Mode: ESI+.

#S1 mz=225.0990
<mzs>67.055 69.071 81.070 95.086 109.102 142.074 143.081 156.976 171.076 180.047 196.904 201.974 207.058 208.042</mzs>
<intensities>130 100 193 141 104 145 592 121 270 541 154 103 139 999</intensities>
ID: Low-mass fragments fit 109.102 C8H13+, 95.086 C7H11+, 81.070 C6H9+, 69.071 C5H9+, 67.055 C5H7+. Formula: undetermined. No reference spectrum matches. tR 2.5 min.

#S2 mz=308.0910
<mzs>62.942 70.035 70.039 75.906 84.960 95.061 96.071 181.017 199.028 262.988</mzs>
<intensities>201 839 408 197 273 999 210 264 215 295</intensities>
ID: Low-mass fragments fit 95.061 C5H7N2+, 70.039 C2H4N3+. Formula: undetermined. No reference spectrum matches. tR 2.5 min.

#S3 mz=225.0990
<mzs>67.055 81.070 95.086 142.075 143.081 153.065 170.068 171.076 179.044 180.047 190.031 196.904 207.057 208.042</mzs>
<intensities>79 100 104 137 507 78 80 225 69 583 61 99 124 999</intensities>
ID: Low-mass fragments fit 95.086 C7H11+, 81.070 C6H9+, 67.055 C5H7+. Formula: undetermined. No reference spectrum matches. tR 2.6 min.

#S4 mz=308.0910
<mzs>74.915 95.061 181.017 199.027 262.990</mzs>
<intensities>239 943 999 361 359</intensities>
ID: Low-mass fragments fit 95.061 C5H7N2+. Formula candidates: C10H18N3O6S+, score 0.08. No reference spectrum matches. tR 2.6 min.

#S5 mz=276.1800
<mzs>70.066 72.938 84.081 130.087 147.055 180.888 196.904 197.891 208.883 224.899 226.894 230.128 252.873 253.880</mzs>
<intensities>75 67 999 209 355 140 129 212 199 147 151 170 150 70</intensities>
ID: Likely inorganic or metal-containing ion. This scan alone may not settle the call. tR 2.4 min.

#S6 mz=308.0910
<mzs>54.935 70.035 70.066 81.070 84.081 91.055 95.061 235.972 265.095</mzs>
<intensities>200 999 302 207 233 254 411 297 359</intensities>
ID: Low-mass fragments fit 95.061 C5H7N2+, 91.055 C7H7+, 84.081 C5H10N+, 81.070 C6H9+, 70.066 C4H8N+. Formula: undetermined. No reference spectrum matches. tR 2.4 min.

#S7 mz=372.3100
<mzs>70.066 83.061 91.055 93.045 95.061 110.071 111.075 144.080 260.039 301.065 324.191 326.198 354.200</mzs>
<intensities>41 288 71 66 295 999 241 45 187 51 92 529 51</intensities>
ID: Low-mass fragments fit 95.061 C5H7N2+, 91.055 C7H7+, 83.061 C4H7N2+. Formula: undetermined. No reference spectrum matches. tR 2.5 min.

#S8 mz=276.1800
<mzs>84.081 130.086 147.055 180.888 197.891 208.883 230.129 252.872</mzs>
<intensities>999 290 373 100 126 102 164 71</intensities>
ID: Likely inorganic or metal-containing ion. This scan alone may not settle the call. tR 2.4 min.

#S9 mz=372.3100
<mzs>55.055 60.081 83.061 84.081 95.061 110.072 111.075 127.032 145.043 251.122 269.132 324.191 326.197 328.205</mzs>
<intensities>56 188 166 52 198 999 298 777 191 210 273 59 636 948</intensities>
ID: Best ion formula, uncertain: C21H42NO4+. This scan alone may not settle the call. tR 2.6 min.

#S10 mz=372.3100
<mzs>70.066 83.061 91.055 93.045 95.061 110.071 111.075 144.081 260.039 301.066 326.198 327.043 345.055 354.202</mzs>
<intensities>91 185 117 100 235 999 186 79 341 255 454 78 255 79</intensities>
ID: Best ion formula, uncertain: C21H42NO4+. The call may need more than this one scan. tR 2.5 min.

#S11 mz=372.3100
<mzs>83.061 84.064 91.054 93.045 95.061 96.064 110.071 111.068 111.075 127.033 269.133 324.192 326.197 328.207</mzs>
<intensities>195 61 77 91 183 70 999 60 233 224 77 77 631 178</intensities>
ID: Low-mass fragments fit 95.061 C5H7N2+, 91.054 C7H7+, 83.061 C4H7N2+. Formula: undetermined. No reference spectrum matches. tR 2.5 min.

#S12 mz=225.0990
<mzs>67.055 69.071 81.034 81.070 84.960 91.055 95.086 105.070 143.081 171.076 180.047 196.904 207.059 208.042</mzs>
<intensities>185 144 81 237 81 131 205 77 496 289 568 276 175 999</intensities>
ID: Low-mass fragments fit 105.070 C8H9+, 95.086 C7H11+, 91.055 C7H7+, 81.070 C6H9+, 69.071 C5H9+, 67.055 C5H7+. Formula: undetermined. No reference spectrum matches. tR 2.5 min.

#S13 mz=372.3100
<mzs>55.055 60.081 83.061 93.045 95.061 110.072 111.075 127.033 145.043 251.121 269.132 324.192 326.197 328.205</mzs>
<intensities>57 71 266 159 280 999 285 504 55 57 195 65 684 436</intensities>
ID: Low-mass fragments fit 95.061 C5H7N2+, 83.061 C4H7N2+, 60.081 C3H10N+, 55.055 C4H7+. Formula: undetermined. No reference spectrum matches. tR 2.5 min.

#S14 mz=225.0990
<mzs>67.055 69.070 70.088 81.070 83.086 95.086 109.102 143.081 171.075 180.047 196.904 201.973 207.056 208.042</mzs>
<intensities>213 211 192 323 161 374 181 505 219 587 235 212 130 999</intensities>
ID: Low-mass fragments fit 109.102 C8H13+, 95.086 C7H11+, 83.086 C6H11+, 81.070 C6H9+, 69.070 C5H9+, 67.055 C5H7+. Formula: undetermined. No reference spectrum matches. tR 2.6 min.

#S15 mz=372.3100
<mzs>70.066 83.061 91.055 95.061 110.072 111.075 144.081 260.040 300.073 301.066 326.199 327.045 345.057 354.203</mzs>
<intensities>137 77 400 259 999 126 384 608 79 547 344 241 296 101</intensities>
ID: Low-mass fragments fit 144.081 C10H10N+, 95.061 C5H7N2+, 91.055 C7H7+, 83.061 C4H7N2+, 70.066 C4H8N+. Formula: undetermined. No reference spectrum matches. tR 2.5 min.

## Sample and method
Organism: Papio
Acquired on: Q Exactive
Preparation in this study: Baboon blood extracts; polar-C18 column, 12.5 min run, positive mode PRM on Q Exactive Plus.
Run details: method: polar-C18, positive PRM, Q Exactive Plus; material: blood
Study: Massive UTEP BB Pos PRM 04192019
